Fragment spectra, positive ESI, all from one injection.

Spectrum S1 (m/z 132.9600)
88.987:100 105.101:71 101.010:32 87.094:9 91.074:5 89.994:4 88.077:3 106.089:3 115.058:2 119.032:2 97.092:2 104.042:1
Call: Reads as inorganic or metal-containing ion. A better scan would help confirm this. Estimated probability 0.78. tR 622 s.

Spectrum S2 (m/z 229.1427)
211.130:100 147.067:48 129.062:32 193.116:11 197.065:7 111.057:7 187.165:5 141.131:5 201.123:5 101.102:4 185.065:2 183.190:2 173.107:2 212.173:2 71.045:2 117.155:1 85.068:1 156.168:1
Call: Tentative composition C12H21O4+. A better scan would help confirm this. tR 625 s.

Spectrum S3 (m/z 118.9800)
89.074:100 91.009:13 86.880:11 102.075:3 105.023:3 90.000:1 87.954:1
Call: Reads as inorganic or metal-containing ion. A better scan would help confirm this. Estimated probability 0.78. tR 623 s.

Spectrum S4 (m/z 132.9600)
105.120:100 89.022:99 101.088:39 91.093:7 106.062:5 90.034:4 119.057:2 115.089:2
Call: Reads as inorganic or metal-containing ion. A better scan would help confirm this. Estimated probability 0.78. tR 626 s.

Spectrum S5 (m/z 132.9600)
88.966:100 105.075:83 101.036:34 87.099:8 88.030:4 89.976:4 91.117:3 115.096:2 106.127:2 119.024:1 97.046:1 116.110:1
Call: Reads as inorganic or metal-containing ion. A better scan would help confirm this. Estimated probability 0.78. tR 624 s.

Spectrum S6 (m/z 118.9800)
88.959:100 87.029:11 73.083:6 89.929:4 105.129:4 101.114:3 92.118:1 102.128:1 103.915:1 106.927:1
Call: Reads as inorganic or metal-containing ion. A better scan would help confirm this. Estimated probability 0.78. tR 624 s.

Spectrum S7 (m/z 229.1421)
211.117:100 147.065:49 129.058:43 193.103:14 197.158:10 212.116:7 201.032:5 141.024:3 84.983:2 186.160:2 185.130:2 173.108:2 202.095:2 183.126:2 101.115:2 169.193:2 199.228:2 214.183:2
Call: Composition C12H21O4+; not identified further. A better scan would help confirm this. Some main peaks are unassigned, so the spectrum may be mixed. tR 628 s.

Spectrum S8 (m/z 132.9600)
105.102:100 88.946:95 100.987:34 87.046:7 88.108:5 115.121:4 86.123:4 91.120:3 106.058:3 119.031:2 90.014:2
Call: Reads as inorganic or metal-containing ion. A better scan would help confirm this. Estimated probability 0.78. tR 627 s.

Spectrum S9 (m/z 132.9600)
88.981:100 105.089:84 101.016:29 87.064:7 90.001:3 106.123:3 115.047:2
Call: Reads as inorganic or metal-containing ion. A better scan would help confirm this. Estimated probability 0.78. tR 625 s.

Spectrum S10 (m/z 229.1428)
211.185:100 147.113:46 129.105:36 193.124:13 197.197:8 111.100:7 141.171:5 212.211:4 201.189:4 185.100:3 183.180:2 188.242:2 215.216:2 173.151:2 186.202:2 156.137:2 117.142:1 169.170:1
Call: Tentative composition C12H21O4+. A better scan would help confirm this. Some main peaks are unassigned, so the spectrum may be mixed. tR 624 s.

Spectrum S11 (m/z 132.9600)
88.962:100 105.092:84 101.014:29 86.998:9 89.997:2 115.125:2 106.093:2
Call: Reads as inorganic or metal-containing ion. A better scan would help confirm this. Estimated probability 0.78. tR 623 s.

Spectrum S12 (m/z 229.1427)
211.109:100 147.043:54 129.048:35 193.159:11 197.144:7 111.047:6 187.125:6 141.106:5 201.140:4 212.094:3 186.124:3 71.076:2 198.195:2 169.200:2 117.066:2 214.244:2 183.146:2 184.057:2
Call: Tentative composition C12H21O4+. A better scan would help confirm this. Some main peaks are unassigned, so the spectrum may be mixed. tR 626 s.

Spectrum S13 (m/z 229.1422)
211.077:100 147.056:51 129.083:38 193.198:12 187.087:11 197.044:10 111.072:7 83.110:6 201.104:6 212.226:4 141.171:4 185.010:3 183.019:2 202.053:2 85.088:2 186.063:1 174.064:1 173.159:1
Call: Tentative composition C12H21O4+. A better scan would help confirm this. Some main peaks are unassigned, so the spectrum may be mixed. tR 627 s.

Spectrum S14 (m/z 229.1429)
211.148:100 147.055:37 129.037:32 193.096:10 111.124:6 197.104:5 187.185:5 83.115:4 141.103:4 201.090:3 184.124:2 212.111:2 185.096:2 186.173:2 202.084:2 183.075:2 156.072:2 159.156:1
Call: Composition C12H21O4+; not identified further. A better scan would help confirm this. Some main peaks are unassigned, so the spectrum may be mixed. tR 622 s.

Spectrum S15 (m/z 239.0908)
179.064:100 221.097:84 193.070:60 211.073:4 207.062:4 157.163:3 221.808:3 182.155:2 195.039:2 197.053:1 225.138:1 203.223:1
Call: Tentative composition C12H15O5+. A better scan would help confirm this. Some main peaks are unassigned, so the spectrum may be mixed. tR 622 s.

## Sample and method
Species: Homo sapiens
Acquired on: LTQ Orbitrap Velos (Thermo Scientific)
Material: maternal plasma
Title: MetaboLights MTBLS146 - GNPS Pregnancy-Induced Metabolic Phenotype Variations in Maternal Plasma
Tags: Homo sapiens
MassIVE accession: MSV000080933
